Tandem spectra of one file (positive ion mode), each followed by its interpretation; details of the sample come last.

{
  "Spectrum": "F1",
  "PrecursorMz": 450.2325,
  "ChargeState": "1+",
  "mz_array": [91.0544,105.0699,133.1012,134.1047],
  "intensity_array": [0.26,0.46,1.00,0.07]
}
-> Best ion formula, uncertain: C20H36NO10+. This ion alone may not settle the call. Confidence 0.80. Observed at 290 s.
Annotated peaks: 133.1012 C10H13+ | 105.0699 C8H9+ | 91.0544 C7H7+

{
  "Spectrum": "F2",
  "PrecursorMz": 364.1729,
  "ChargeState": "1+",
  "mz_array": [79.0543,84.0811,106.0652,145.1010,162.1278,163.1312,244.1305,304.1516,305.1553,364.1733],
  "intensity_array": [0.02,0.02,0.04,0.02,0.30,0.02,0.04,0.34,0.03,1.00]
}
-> Best ion formula, uncertain: C17H27NNaO6+. Confidence 0.71. Observed at 290 s.
Annotated peaks: 364.1733 precursor | 304.1516 C15H23NNaO4+ (C2H4O2 lost) | 244.1305 C13H19NNaO2+ | 162.1278 C11H16N+ | 145.1010 C11H13+ | 106.0652 C7H8N+ | 84.0811 C5H10N+ | 79.0543 C6H7+

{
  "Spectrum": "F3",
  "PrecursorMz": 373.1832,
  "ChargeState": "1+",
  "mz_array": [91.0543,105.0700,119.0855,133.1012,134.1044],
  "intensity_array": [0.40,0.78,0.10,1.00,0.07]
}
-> Candidate ion formulas, none certain: C16H30NaO8+ (score 0.59, explains 69%); C22H29O3S+ (score 0.35, explains 69%). The first would be C16H30O8 as [M+Na]+. Under C16H30NaO8+: fragments: 133.1012 C10H13+, 119.0855 C9H11+, 105.0700 C8H9+, 91.0543 C7H7+. Observed at 292 s.

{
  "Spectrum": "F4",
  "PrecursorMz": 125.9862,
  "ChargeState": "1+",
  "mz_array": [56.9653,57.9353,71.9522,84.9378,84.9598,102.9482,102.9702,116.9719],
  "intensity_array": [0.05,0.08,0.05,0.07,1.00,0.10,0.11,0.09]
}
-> Likely inorganic or metal-containing ion. Confidence 0.80. Observed at 292 s.

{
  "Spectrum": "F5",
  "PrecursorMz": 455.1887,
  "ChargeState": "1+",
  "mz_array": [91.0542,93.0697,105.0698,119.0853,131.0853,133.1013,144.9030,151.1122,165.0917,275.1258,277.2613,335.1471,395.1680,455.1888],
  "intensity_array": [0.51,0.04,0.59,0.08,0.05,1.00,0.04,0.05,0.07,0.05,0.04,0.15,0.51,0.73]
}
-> Ion C20H32NaO10+, likely [M+Na]+ of C20H32O10; structure open. Confidence 0.74. Observed at 292 s.
Annotated peaks: 455.1888 precursor | 395.1680 C18H28NaO8+ (C2H4O2 lost) | 335.1471 C16H24NaO6+ | 275.1258 C14H20NaO4+ | 165.0917 C10H13O2+ | 151.1122 C10H15O+ | 133.1013 C10H13+ | 131.0853 C10H11+ | 119.0853 C9H11+ | 105.0698 C8H9+ | 93.0697 C7H9+ | 91.0542 C7H7+

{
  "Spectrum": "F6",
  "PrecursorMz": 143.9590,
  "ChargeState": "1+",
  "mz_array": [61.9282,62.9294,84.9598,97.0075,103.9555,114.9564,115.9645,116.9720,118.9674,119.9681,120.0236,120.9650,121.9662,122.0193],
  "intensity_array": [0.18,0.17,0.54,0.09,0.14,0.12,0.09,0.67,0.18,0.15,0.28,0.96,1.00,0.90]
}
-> Likely inorganic or metal-containing ion. Confidence 0.80. Observed at 294 s.

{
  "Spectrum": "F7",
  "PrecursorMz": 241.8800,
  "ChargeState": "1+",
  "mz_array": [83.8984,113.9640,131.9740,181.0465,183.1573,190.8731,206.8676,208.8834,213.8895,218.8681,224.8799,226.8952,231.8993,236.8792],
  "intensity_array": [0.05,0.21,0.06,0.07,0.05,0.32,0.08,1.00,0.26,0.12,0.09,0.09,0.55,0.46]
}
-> Likely inorganic or metal-containing ion. Confidence 0.80. Observed at 296 s.

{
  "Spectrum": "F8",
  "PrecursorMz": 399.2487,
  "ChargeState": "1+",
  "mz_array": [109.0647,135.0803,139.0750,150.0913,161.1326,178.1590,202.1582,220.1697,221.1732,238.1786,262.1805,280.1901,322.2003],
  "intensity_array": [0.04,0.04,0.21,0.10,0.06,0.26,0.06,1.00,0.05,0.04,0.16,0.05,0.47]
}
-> Ion C20H35N2O6+, likely [M+NH4]+ of C20H31NO6; structure open. This ion alone may not settle the call. Confidence 0.85. Observed at 298 s.
Annotated peaks: 322.2003 C18H28NO4+ (C2H7NO2 lost) | 280.1901 C16H26NO3+ | 262.1805 C16H24NO2+ | 220.1697 C14H22NO+ | 202.1582 C14H20N+ | 178.1590 C12H20N+ | 161.1326 C12H17+ | 150.0913 C9H12NO+ | 139.0750 C8H11O2+ | 135.0803 C9H11O+ | 109.0647 C7H9O+

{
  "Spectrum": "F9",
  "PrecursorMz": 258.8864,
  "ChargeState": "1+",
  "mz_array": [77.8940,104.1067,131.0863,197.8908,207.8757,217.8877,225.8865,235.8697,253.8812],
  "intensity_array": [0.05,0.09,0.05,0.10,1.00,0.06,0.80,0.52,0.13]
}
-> Likely iron adduct ion: Fe2C4H5NO5+. Confidence 0.76. Observed at 299 s.

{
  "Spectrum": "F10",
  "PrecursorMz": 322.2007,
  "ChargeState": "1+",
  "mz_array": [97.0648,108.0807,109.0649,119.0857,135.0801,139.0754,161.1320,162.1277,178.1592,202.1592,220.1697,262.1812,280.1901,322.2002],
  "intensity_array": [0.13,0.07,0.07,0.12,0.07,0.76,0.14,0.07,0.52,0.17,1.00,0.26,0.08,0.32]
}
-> Best ion formula, uncertain: C18H28NO4+. Confidence 0.89. Observed at 300 s.
Annotated peaks: 322.2002 precursor | 280.1901 C16H26NO3+ (C2H2O lost) | 262.1812 C16H24NO2+ (C2H4O2 lost) | 220.1697 C14H22NO+ | 202.1592 C14H20N+ | 178.1592 C12H20N+ | 162.1277 C11H16N+ | 161.1320 C12H17+ | 139.0754 C8H11O2+ | 135.0801 C9H11O+ | 119.0857 C9H11+ | 109.0649 C7H9O+ | 108.0807 C7H10N+ | 97.0648 C6H9O+

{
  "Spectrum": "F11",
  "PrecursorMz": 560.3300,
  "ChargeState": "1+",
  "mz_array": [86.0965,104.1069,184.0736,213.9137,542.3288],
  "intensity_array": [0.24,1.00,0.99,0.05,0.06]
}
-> Best ion formula, uncertain: C26H52NNaO8P+. Likely class: Glycerophospholipids. This ion alone may not settle the call. Confidence 0.86. Observed at 304 s.
Annotated peaks: 104.1069 C5H14NO+ | 86.0965 C5H12N+

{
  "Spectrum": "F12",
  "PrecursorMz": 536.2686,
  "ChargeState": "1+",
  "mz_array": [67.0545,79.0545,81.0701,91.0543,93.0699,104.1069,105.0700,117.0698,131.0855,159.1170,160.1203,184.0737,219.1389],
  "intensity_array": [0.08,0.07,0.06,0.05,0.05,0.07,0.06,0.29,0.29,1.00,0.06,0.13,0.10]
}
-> Best ion formula, uncertain: C24H42NO12+. This scan alone may not settle the call. Confidence 0.69. Observed at 305 s.
Annotated peaks: 219.1389 C14H19O2+ | 184.0737 C9H12O4+• | 159.1170 C12H15+ | 131.0855 C10H11+ | 117.0698 C9H9+ | 105.0700 C8H9+ | 93.0699 C7H9+ | 91.0543 C7H7+ | 81.0701 C6H9+ | 79.0545 C6H7+ | 67.0545 C5H7+

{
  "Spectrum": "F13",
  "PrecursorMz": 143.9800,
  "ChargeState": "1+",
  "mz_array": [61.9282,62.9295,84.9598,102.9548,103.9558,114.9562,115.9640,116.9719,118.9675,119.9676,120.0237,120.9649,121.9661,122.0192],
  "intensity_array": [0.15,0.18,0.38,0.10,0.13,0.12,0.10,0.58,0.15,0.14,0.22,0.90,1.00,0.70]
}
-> Likely inorganic or metal-containing ion. Confidence 0.80. Observed at 305 s.

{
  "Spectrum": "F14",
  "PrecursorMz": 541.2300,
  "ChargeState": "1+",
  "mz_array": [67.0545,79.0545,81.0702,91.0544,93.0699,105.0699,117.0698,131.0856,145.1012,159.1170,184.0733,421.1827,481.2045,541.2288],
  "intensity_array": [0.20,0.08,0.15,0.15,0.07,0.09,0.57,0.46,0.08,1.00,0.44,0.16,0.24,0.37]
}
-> Small ions: 159.1170 C12H15+, 145.1012 C11H13+, 131.0856 C10H11+, 117.0698 C9H9+, 105.0699 C8H9+, 93.0699 C7H9+, 91.0544 C7H7+, 81.0702 C6H9+, 79.0545 C6H7+, 67.0545 C5H7+. Observed at 306 s.

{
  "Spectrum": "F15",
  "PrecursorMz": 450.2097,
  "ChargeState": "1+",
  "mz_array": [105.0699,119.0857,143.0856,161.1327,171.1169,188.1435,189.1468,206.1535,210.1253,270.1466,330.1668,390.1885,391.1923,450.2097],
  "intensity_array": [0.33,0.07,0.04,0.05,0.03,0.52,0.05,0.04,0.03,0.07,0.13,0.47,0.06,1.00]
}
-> Losses from the precursor: C2H4O2 to 390.1885, C6H12O6 to 270.1466. Small ions: 171.1169 C13H15+, 161.1327 C12H17+, 143.0856 C11H11+, 119.0857 C9H11+, 105.0699 C8H9+. Observed at 308 s.

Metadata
Organism or sample type: Mus musculus
MS platform: Q Exactive
Preparation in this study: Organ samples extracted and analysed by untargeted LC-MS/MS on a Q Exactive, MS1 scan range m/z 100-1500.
Sample: sex: female; material: blood
Study: ABX 3D Mouse Plates 22-28
MassIVE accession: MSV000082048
